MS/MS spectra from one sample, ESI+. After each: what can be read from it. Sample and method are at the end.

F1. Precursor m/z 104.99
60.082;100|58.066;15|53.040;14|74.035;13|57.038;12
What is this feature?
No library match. No formula scored well. RT 41.8 min.

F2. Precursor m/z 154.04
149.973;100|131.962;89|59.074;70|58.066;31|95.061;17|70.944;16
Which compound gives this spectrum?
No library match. No formula scored well. RT 37.5 min.

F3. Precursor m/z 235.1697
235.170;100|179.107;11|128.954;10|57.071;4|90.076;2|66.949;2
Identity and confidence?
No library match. No formula scored well. By mass alone: 57.071 C4H9+. RT 38.2 min.

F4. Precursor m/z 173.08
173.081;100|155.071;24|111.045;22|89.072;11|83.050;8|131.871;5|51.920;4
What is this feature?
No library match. No formula scored well. By mass alone: 155.071 C8H11O3+, 111.045 C6H7O2+, 83.050 C5H7O+. RT 40.5 min.

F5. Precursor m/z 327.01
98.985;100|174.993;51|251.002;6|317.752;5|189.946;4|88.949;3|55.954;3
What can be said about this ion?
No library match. No formula scored well. RT 38.8 min.

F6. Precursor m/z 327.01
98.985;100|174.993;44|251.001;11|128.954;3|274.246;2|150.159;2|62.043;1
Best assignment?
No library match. No formula scored well. RT 40.9 min.

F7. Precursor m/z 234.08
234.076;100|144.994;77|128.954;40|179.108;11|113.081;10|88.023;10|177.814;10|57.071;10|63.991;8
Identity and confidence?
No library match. No formula scored well. By mass alone: 57.071 C4H9+. RT 37.9 min.

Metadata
Organism or sample type: Mycobacterium_sp
Acquired on: Q Exactive
Preparation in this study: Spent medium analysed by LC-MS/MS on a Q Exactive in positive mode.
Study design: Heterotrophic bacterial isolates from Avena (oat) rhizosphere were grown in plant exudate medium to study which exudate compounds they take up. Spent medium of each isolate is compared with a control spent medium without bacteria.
Sample metadata: method: Q Exactive, positive mode, LC-MS/MS; treatment: bacterial isolate incubation in plant exudates; material: spent medium; strain: URHB0044
Dataset: Avena isolates exudates uptake
